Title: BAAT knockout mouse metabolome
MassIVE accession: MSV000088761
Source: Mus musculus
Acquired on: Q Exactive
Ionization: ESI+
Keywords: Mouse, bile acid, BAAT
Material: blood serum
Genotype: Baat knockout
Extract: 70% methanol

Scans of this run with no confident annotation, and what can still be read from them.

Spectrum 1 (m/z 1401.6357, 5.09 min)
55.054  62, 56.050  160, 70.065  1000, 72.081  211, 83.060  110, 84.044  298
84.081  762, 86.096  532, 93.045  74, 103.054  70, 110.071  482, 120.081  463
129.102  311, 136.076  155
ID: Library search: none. No confident formula. Low-mass fragments fit 129.102 C6H13N2O+, 120.081 C8H10N+, 110.071 C5H8N3+, 86.096 C5H12N+, 84.081 C5H10N+, 84.044 C4H6NO+, 72.081 C4H10N+, 70.065 C4H8N+. Often a marker: 120.081 (phenylalanine immonium), 110.071 (histidine immonium), 86.096 (leucine or isoleucine immonium); isomers are possible.

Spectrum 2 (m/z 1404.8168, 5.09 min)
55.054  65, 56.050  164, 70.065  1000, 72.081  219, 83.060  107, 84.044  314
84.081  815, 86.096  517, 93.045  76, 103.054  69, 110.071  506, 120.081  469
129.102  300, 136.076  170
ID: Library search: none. No confident formula. Low-mass fragments fit 129.102 C6H13N2O+, 120.081 C8H10N+, 110.071 C5H8N3+, 86.096 C5H12N+, 84.081 C5H10N+, 84.044 C4H6NO+, 72.081 C4H10N+, 70.065 C4H8N+. Often a marker: 120.081 (phenylalanine immonium), 110.071 (histidine immonium), 86.096 (leucine or isoleucine immonium); isomers are possible.

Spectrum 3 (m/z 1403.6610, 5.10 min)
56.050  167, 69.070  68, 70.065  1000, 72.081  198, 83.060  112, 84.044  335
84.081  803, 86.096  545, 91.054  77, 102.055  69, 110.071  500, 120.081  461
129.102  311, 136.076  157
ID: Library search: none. No confident formula. Low-mass fragments fit 129.102 C6H13N2O+, 120.081 C8H10N+, 110.071 C5H8N3+, 86.096 C5H12N+, 84.081 C5H10N+, 84.044 C4H6NO+, 72.081 C4H10N+, 70.065 C4H8N+. Often a marker: 120.081 (phenylalanine immonium), 110.071 (histidine immonium), 86.096 (leucine or isoleucine immonium); isomers are possible.

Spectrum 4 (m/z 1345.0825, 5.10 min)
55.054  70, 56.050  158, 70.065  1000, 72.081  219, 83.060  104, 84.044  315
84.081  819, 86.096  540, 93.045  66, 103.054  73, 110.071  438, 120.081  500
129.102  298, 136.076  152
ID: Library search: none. No confident formula. Low-mass fragments fit 129.102 C6H13N2O+, 120.081 C8H10N+, 110.071 C5H8N3+, 86.096 C5H12N+, 84.081 C5H10N+, 84.044 C4H6NO+, 72.081 C4H10N+, 70.065 C4H8N+. Often a marker: 120.081 (phenylalanine immonium), 110.071 (histidine immonium), 86.096 (leucine or isoleucine immonium); isomers are possible.

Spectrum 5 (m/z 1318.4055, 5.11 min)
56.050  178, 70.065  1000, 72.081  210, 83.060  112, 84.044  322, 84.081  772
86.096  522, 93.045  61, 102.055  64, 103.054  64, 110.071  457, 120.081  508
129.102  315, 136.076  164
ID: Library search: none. No confident formula. Low-mass fragments fit 129.102 C6H13N2O+, 120.081 C8H10N+, 110.071 C5H8N3+, 86.096 C5H12N+, 84.081 C5H10N+, 84.044 C4H6NO+, 72.081 C4H10N+, 70.065 C4H8N+. Often a marker: 120.081 (phenylalanine immonium), 110.071 (histidine immonium), 86.096 (leucine or isoleucine immonium); isomers are possible.

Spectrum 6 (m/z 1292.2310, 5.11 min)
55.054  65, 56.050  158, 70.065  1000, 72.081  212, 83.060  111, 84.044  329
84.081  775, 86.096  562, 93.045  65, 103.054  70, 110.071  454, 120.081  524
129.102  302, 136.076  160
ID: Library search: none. No confident formula. Low-mass fragments fit 129.102 C6H13N2O+, 120.081 C8H10N+, 110.071 C5H8N3+, 86.096 C5H12N+, 84.081 C5H10N+, 84.044 C4H6NO+, 72.081 C4H10N+, 70.065 C4H8N+. Often a marker: 120.081 (phenylalanine immonium), 110.071 (histidine immonium), 86.096 (leucine or isoleucine immonium); isomers are possible.

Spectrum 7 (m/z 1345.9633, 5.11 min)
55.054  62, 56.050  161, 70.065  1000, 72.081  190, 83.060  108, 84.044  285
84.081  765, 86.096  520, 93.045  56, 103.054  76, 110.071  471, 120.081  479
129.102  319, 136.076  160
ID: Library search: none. No confident formula. Low-mass fragments fit 129.102 C6H13N2O+, 120.081 C8H10N+, 110.071 C5H8N3+, 86.096 C5H12N+, 84.081 C5H10N+, 84.044 C4H6NO+, 72.081 C4H10N+, 70.065 C4H8N+. Often a marker: 120.081 (phenylalanine immonium), 110.071 (histidine immonium), 86.096 (leucine or isoleucine immonium); isomers are possible.

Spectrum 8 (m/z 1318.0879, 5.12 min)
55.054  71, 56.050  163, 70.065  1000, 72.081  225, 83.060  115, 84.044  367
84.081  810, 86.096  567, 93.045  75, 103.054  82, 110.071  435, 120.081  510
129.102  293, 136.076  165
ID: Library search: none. No confident formula. Low-mass fragments fit 129.102 C6H13N2O+, 120.081 C8H10N+, 110.071 C5H8N3+, 86.096 C5H12N+, 84.081 C5H10N+, 84.044 C4H6NO+, 72.081 C4H10N+, 70.065 C4H8N+. Often a marker: 120.081 (phenylalanine immonium), 110.071 (histidine immonium), 86.096 (leucine or isoleucine immonium); isomers are possible.

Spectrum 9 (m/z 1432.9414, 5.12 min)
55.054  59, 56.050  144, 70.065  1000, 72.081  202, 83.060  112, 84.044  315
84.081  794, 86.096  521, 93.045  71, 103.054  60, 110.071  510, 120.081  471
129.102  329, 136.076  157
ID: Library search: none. No confident formula. Low-mass fragments fit 129.102 C6H13N2O+, 120.081 C8H10N+, 110.071 C5H8N3+, 86.096 C5H12N+, 84.081 C5H10N+, 84.044 C4H6NO+, 72.081 C4H10N+, 70.065 C4H8N+. Often a marker: 120.081 (phenylalanine immonium), 110.071 (histidine immonium), 86.096 (leucine or isoleucine immonium); isomers are possible.

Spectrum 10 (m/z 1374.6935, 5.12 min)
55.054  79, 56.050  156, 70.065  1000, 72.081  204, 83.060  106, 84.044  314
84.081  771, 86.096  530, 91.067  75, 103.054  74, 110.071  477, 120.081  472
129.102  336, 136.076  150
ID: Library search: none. No confident formula. Low-mass fragments fit 129.102 C6H13N2O+, 120.081 C8H10N+, 110.071 C5H8N3+, 86.096 C5H12N+, 84.081 C5H10N+, 84.044 C4H6NO+, 72.081 C4H10N+, 70.065 C4H8N+. Often a marker: 120.081 (phenylalanine immonium), 110.071 (histidine immonium), 86.096 (leucine or isoleucine immonium); isomers are possible.

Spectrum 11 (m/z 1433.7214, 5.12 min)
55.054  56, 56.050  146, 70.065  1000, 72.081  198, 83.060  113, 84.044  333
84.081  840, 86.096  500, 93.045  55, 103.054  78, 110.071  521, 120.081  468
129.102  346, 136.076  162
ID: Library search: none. No confident formula. Low-mass fragments fit 129.102 C6H13N2O+, 120.081 C8H10N+, 110.071 C5H8N3+, 86.096 C5H12N+, 84.081 C5H10N+, 84.044 C4H6NO+, 72.081 C4H10N+, 70.065 C4H8N+. Often a marker: 120.081 (phenylalanine immonium), 110.071 (histidine immonium), 86.096 (leucine or isoleucine immonium); isomers are possible.

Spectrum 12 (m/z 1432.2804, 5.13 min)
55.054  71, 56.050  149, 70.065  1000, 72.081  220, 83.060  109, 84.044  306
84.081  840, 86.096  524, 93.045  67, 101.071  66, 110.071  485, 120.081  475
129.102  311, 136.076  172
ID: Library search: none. No confident formula. Low-mass fragments fit 129.102 C6H13N2O+, 120.081 C8H10N+, 110.071 C5H8N3+, 86.096 C5H12N+, 84.081 C5H10N+, 84.044 C4H6NO+, 72.081 C4H10N+, 70.065 C4H8N+. Often a marker: 120.081 (phenylalanine immonium), 110.071 (histidine immonium), 86.096 (leucine or isoleucine immonium); isomers are possible.

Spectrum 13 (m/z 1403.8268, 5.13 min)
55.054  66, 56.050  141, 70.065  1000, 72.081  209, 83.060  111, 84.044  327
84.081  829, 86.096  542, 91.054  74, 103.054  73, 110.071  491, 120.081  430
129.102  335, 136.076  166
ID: Ion formula probably C70H111N14O16+. Another ion of the same compound would help confirm this. (p = 0.72)

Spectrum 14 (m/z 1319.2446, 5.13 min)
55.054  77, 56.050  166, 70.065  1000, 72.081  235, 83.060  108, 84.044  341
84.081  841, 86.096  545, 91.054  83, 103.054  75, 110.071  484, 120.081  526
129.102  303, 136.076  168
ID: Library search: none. No confident formula. Low-mass fragments fit 129.102 C6H13N2O+, 120.081 C8H10N+, 110.071 C5H8N3+, 86.096 C5H12N+, 84.081 C5H10N+, 84.044 C4H6NO+, 72.081 C4H10N+, 70.065 C4H8N+. Often a marker: 120.081 (phenylalanine immonium), 110.071 (histidine immonium), 86.096 (leucine or isoleucine immonium); isomers are possible.

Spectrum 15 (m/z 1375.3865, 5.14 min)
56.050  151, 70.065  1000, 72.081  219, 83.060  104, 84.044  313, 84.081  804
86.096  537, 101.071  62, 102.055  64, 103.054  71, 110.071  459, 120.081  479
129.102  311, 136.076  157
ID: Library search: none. No confident formula. Low-mass fragments fit 129.102 C6H13N2O+, 120.081 C8H10N+, 110.071 C5H8N3+, 86.096 C5H12N+, 84.081 C5H10N+, 84.044 C4H6NO+, 72.081 C4H10N+, 70.065 C4H8N+. Often a marker: 120.081 (phenylalanine immonium), 110.071 (histidine immonium), 86.096 (leucine or isoleucine immonium); isomers are possible.
